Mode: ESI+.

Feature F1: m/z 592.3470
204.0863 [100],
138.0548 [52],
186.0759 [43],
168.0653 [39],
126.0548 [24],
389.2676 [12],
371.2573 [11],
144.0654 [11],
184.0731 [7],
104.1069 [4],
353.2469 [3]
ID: C32H50NO9+; most likely C32H49NO9 as [M+H]+. No structure assigned. Confidence 0.85. It comes off at 13.2 min.
Fragment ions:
  389.2676 C24H37O4+
  371.2573 C24H35O3+
  204.0863 C8H14NO5+
  186.0759 C8H12NO4+
  168.0653 C8H10NO3+
  144.0654 C6H10NO3+
  138.0548 C7H8NO2+
  126.0548 C6H8NO2+
  104.1069 C5H14NO+

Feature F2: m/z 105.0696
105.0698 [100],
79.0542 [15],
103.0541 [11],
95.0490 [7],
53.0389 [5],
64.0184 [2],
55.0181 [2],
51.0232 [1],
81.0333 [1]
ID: Ion formula C8H9+; adduct and structure open. It comes off at 13.1 min.

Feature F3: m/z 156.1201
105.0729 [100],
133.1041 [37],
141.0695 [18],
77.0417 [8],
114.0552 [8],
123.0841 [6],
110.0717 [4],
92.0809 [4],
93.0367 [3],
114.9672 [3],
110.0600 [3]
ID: Unassigned. It comes off at 12.9 min.

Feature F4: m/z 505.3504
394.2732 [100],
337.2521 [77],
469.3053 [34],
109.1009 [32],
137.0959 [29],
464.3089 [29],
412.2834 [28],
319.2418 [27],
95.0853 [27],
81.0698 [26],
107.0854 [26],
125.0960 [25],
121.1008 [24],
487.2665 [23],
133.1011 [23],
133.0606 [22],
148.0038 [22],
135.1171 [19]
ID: Ion formula probably C30H49O6+. This scan alone may not settle the call. Confidence 0.80. It comes off at 12.9 min.
Fragment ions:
  137.0959 C9H13O+
  135.1171 C10H15+
  133.1011 C10H13+
  125.0960 C8H13O+
  121.1008 C9H13+
  109.1009 C8H13+
  107.0854 C8H11+
  95.0853 C7H11+
  81.0698 C6H9+

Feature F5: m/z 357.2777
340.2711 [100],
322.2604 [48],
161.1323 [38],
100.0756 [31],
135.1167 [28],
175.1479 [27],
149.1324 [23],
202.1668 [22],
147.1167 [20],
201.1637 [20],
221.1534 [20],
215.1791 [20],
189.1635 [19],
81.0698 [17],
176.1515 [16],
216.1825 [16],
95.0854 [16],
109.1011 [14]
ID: Ion formula C24H37O2+; adduct and structure open. Likely class: Steroids and steroid derivatives. Confidence 0.97. It comes off at 13.1 min.
Fragment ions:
  221.1534 C14H21O2+
  215.1791 C16H23+
  201.1637 C15H21+
  189.1635 C14H21+
  175.1479 C13H19+
  161.1323 C12H17+
  149.1324 C11H17+
  147.1167 C11H15+
  135.1167 C10H15+
  109.1011 C8H13+
  95.0854 C7H11+
  81.0698 C6H9+

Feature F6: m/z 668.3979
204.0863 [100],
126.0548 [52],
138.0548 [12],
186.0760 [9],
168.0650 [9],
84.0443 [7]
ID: Ion formula probably C35H58NO11+. Confidence 0.64. It comes off at 13.2 min.
Fragment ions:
  204.0863 C8H14NO5+
  186.0760 C8H12NO4+
  168.0650 C8H10NO3+
  138.0548 C7H8NO2+
  126.0548 C6H8NO2+
  84.0443 C4H6NO+

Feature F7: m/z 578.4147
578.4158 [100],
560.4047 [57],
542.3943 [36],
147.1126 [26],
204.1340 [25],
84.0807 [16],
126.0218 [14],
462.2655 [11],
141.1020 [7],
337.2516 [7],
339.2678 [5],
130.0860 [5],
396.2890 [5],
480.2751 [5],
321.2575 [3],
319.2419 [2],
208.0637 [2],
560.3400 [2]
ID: [M+H]+ of C32H55N3O6; a weak lead is CC(CCC(=O)NCC(=O)NC(CCCCN)C(=O)O)C1CCC2C3CCC4CC(O)CCC4(C)C3CC(O)C12C or something close to it. Likely class: Steroids and steroid derivatives. Confidence 0.52. It comes off at 13.0 min.
Fragment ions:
  578.4158 C32H56N3O6+ precursor
  560.4047 C32H54N3O5+
  542.3943 C32H52N3O4+
  339.2678 C24H35O+
  204.1340 C8H18N3O3+
  147.1126 C6H15N2O2+
  141.1020 C7H13N2O+
  130.0860 C6H12NO2+
  84.0807 C5H10N+
Structure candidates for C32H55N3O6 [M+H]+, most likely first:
  CC(CCC(=O)NCC(=O)NC(CCCCN)C(=O)O)C1CCC2C3CCC4CC(O)CCC4(C)C3CC(O)C12C: 15%
  CC(CCC(=O)NCC(=O)O)C1CCC2C3C(O)CC4CC(NC(CCCCN)C(=O)O)CCC4(C)C3CCC12C: 9%
  CC(CCC(=O)NCC(=O)NC(CCCCN)C(=O)O)C1CCC2C3CC(O)C4CC(O)CCC4(C)C3CCC12C (in silico): 3%
  CC(CCC(=O)NCC(=O)NC(CCCCN)C(=O)O)C1CCC2C3C(O)CC4CC(O)CCC4(C)C3CCC12C (in silico): 3%
  something else: 70%

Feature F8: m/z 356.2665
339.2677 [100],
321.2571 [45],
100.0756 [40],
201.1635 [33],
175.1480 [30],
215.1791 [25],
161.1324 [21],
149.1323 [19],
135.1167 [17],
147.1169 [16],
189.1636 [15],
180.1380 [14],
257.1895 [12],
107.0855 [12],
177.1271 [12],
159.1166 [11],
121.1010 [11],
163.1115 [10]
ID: Small ions: 163.1115 C11H15O+, 161.1324 C12H17+, 159.1166 C12H15+, 149.1323 C11H17+, 147.1169 C11H15+, 135.1167 C10H15+, 121.1010 C9H13+, 107.0855 C8H11+, 100.0756 C5H10NO+. It comes off at 13.2 min.

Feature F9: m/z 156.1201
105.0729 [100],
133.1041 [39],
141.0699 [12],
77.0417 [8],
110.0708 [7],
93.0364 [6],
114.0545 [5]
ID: No annotation. It comes off at 13.0 min.

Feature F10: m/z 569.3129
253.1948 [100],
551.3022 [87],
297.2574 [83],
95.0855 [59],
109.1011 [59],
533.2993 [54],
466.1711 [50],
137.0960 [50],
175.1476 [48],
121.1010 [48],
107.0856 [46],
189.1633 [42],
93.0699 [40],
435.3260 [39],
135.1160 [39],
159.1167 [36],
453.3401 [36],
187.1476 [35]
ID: Tentative formulas, best first: C24H50NaO13+ 0.50; C30H49O8S+ 0.36. Precursor loses H2O to 551.3022. Small ions: 159.1167 C12H15+, 137.0960 C9H13O+, 135.1160 C10H15+, 121.1010 C9H13+, 109.1011 C8H13+, 107.0856 C8H11+, 95.0855 C7H11+, 93.0699 C7H9+. It comes off at 13.2 min.

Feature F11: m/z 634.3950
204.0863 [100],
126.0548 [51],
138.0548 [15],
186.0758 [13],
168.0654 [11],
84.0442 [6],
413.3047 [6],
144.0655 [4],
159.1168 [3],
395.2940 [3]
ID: Ion formula probably C35H56NO9+. Confidence 0.54. It comes off at 13.0 min.
Fragment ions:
  413.3047 C27H41O3+
  204.0863 C8H14NO5+
  186.0758 C8H12NO4+
  168.0654 C8H10NO3+
  138.0548 C7H8NO2+
  126.0548 C6H8NO2+
  84.0442 C4H6NO+
Structure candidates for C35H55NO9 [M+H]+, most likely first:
  CC(=O)NC1C(OC2CCC3(C)C(CCC4C3CC(=O)C3(C)C4CC4OC5(CCC(C)CO5)C(C)C43)C2)OC(CO)C(O)C1O: 12%
  CC(=O)NC1C(OC2CCC3(C)C(=CCC4C3CCC3(C)C4CC4OC5(CCC(C)CO5)C(C)C43O)C2)OC(CO)C(O)C1O (in silico): 6%
  something else: 82%

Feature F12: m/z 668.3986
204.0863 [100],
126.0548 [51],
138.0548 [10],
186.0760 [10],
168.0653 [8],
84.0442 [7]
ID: Ion formula probably C35H58NO11+. Confidence 0.64. It comes off at 13.0 min.
Fragment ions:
  204.0863 C8H14NO5+
  186.0760 C8H12NO4+
  168.0653 C8H10NO3+
  138.0548 C7H8NO2+
  126.0548 C6H8NO2+
  84.0442 C4H6NO+

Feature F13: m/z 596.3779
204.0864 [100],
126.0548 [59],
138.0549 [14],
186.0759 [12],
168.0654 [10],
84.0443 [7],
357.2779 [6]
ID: [M+H]+ of C32H53NO9; a weak lead is CC(=O)NC1C(OC2CC3C4CCC(C(C)CCC(=O)O)C4(C)CCC3C3(C)CCC(O)CC23)OC(CO)C(O)C1O or something close to it. Confidence 0.52. It comes off at 12.9 min.
Fragment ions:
  357.2779 C24H37O2+
  204.0864 C8H14NO5+
  186.0759 C8H12NO4+
  168.0654 C8H10NO3+
  138.0549 C7H8NO2+
  126.0548 C6H8NO2+
  84.0443 C4H6NO+
Structure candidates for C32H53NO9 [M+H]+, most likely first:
  CC(=O)NC1C(OC2CC3C4CCC(C(C)CCC(=O)O)C4(C)CCC3C3(C)CCC(O)CC23)OC(CO)C(O)C1O: 9%
  CC(=O)NC1C(OC2CCC3(C)C(C2)CC(O)C2C3CCC3(C)C(C(C)CCC(=O)O)CCC23)OC(CO)C(O)C1O: 8%
  CC(=O)NC1C(OC2CC3CC(O)CCC3(C)C3CCC4(C)C(C(C)CCC(=O)O)CCC4C23)OC(CO)C(O)C1O: 5%
  CC(=O)NC1C(OC2CCC3(C)C(CCC4C3CC(O)C3(C)C(C(C)CCC(=O)O)CCC43)C2)OC(CO)C(O)C1O: 5%
  CC(=O)NC1C(OC2CCC3(C)C(C2)C(O)CC2C4CCC(C(C)CCC(=O)O)C4(C)CCC23)OC(CO)C(O)C1O: 4%
  something else: 69%

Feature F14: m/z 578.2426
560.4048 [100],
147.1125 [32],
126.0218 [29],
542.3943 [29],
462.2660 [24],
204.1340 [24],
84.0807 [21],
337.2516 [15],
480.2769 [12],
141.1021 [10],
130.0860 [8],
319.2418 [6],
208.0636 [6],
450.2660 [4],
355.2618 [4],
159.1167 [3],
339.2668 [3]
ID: Ion formula probably C25H40NO14+. Another ion of the same compound would help confirm this. Much of the strong signal is not assigned to this ion. It comes off at 12.9 min.

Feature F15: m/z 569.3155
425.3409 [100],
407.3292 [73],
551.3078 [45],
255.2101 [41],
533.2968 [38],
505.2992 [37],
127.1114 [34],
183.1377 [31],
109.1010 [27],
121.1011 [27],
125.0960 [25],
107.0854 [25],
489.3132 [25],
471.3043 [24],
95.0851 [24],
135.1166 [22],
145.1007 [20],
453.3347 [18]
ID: Precursor loses CH2O2 + H2O to 505.2992. Small ions: 145.1007 C11H13+, 135.1166 C10H15+, 127.1114 C8H15O+, 125.0960 C8H13O+, 121.1011 C9H13+, 109.1010 C8H13+, 107.0854 C8H11+, 95.0851 C7H11+. It comes off at 13.0 min.

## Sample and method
Organism: Homo sapiens
Material: meconium
Method: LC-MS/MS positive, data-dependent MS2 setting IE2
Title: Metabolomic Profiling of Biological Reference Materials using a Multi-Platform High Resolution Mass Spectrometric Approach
